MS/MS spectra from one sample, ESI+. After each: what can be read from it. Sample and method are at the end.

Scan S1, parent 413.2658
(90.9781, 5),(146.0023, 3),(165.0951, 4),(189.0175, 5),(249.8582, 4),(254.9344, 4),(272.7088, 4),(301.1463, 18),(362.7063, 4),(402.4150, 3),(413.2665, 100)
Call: Ion formula probably C24H38NaO4+. RT 515 s.

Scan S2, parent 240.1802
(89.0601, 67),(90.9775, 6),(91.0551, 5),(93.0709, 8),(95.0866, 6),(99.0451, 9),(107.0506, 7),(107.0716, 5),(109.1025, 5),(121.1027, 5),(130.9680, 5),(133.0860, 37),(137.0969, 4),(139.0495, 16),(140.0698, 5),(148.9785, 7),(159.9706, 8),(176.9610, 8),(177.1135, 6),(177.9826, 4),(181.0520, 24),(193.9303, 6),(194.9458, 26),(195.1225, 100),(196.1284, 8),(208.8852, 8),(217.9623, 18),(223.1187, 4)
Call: [M+NH4]+ of C10H22O5; best candidate, uncertain: 3,6,9,12-Tetraoxatetradecan-1-ol, CCOCCOCCOCCOCCO. A better scan would help confirm this. RT 515 s.
Structure candidates for C10H22O5 [M+NH4]+, most likely first: 3,6,9,12-Tetraoxatetradecan-1-ol, CCOCCOCCOCCOCCO, p=68% | something else, p=32%
Assigned peaks: 195.1225 C8H19O5+ (loss of C2H7N) | 177.1135 C8H17O4+ (loss of C2H9NO) | 137.0969 C9H13O+ (loss of CH13NO4) | 99.0451 C5H7O2+ (loss of C5H19NO3) | 95.0866 C7H11+ (loss of C3H15NO5) | 93.0709 C7H9+ (loss of C3H17NO5) | 91.0551 C7H7+ (loss of C3H19NO5) | 89.0601 C4H9O2+ (loss of C6H17NO3)

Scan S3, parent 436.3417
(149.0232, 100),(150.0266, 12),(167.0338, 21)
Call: C26H46NO4+; most likely C26H42O4 as [M+NH4]+. No structure assigned. RT 517 s.
Structure candidates for C26H42O4 [M+NH4]+, most likely first: Dinonyl phthalate, CCCCCCCCCOC(=O)c1ccccc1C(=O)OCCCCCCCCC, p=10% | dinonan-2-yl benzene-1,3-dicarboxylate, CCCCCCCC(C)OC(=O)c1cccc(C(=O)OC(C)CCCCCCC)c1, p=3% | Di(2,6-dimethyl-4-heptyl) phthalate, CC(C)CC(CC(C)C)OC(=O)c1ccccc1C(=O)OC(CC(C)C)CC(C)C, p=3% | something else, p=84%
Assigned peaks: 167.0338 C8H7O4+ | 149.0232 C8H5O3+

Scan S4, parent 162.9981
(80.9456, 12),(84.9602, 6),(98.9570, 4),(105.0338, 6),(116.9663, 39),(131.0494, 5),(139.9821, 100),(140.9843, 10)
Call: Likely inorganic or metal-containing ion. RT 520 s.

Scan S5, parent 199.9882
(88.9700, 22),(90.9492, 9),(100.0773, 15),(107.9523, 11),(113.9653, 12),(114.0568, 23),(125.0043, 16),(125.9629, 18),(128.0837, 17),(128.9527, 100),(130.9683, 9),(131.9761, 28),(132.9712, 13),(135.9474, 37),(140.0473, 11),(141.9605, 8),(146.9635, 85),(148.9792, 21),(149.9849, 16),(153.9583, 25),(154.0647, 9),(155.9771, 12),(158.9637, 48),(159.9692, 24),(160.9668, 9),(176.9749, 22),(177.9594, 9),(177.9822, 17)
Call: Likely inorganic or metal-containing ion. RT 524 s.

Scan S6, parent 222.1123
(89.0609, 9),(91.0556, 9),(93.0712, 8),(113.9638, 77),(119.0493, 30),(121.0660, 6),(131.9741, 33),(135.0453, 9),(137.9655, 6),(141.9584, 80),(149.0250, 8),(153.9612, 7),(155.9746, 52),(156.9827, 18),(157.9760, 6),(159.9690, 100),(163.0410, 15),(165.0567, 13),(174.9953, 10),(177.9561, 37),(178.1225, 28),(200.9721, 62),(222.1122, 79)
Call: Ion formula C12H16NO3+; adduct and structure open. A better scan would help confirm this. Much of the strong signal is not assigned to this ion. RT 524 s.

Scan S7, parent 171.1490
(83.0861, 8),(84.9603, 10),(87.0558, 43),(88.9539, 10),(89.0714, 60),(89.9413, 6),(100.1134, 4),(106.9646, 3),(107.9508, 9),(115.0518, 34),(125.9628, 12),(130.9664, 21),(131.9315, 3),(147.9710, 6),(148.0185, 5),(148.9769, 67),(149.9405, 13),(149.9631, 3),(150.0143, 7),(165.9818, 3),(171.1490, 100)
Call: Ion formula probably C9H19N2O+. RT 527 s.

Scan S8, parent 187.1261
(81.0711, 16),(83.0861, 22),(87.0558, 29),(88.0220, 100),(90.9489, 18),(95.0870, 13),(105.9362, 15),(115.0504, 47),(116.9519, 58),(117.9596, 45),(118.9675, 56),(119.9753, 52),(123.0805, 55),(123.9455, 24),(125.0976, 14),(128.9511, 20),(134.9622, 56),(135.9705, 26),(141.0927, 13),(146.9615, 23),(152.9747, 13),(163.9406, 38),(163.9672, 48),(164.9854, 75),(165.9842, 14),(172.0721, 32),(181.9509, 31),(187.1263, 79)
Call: Ion formula probably C9H19N2S+. The call may need more than this one scan. Much of the strong signal is not assigned to this ion. RT 527 s.

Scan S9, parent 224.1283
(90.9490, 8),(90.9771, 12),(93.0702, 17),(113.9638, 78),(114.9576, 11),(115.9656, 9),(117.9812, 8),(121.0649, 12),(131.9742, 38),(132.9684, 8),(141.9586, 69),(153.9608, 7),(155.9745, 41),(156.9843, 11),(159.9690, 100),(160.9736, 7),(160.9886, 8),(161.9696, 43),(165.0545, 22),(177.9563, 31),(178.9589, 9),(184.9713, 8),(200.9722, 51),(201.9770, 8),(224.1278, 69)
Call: Ion formula probably C12H18NO3+. The call may need more than this one scan. Much of the strong signal is not assigned to this ion. RT 530 s.

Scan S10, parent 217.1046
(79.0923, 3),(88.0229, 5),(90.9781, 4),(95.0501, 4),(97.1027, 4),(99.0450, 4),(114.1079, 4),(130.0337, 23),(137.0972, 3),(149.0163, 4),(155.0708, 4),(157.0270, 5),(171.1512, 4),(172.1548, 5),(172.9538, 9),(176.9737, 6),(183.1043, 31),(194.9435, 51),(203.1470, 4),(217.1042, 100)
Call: Likely inorganic or metal-containing ion. A better scan would help confirm this. RT 535 s.

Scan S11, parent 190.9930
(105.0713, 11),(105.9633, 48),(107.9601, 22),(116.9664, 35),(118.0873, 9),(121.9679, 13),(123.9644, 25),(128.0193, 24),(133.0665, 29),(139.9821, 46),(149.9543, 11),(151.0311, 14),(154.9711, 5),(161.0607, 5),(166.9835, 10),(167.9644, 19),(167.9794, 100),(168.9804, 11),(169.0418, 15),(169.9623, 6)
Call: Likely inorganic or metal-containing ion. RT 535 s.

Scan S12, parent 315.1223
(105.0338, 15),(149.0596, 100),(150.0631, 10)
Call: Likely Diethylene glycol dibenzoate, O=C(OCCOCCOC(=O)c1ccccc1)c1ccccc1 or a close isomer (C18H18O5, [M+H]+). RT 536 s.
Structure candidates for C18H18O5 [M+H]+, most likely first: Diethylene glycol dibenzoate, O=C(OCCOCCOC(=O)c1ccccc1)c1ccccc1, p=42% | something else, p=58%
Assigned peaks: 149.0596 C9H9O2+ (loss of C9H10O3) | 105.0338 C7H5O+

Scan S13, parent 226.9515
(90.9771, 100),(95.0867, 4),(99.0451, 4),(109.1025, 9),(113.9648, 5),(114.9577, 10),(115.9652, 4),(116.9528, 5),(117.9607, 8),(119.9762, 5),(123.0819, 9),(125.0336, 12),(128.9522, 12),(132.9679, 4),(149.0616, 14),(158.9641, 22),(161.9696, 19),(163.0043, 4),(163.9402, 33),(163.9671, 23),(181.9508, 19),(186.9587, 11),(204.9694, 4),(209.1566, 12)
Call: Likely inorganic or metal-containing ion. RT 538 s.

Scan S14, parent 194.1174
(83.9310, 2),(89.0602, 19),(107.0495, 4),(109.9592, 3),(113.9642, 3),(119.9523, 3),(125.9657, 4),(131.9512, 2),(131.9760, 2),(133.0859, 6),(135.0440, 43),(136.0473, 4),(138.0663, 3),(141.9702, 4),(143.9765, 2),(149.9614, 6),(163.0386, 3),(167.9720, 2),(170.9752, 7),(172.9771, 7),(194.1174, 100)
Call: Ion formula probably C11H16NO2+. RT 539 s.
Structure candidates for C11H16NO2 [M]+, most likely first: (3-carboxyphenyl)methyl-trimethylazanium, C[N+](C)(C)Cc1cccc(C(=O)O)c1, p=27% | (4-carboxyphenyl)methyl-trimethylazanium, C[N+](C)(C)Cc1ccc(C(=O)O)cc1, p=5% | something else, p=68%
Assigned peaks: 194.1174 C11H16NO2+ precursor | 135.0440 C8H7O2+ (loss of C3H9N) | 107.0495 C7H7O+ (loss of C4H9NO)

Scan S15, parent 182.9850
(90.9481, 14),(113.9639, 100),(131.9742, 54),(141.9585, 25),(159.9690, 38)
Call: Likely inorganic or metal-containing ion. RT 539 s.

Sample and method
Acquired on: Orbitrap (Q-Exactive)
Study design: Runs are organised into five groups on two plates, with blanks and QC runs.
Run type: blank
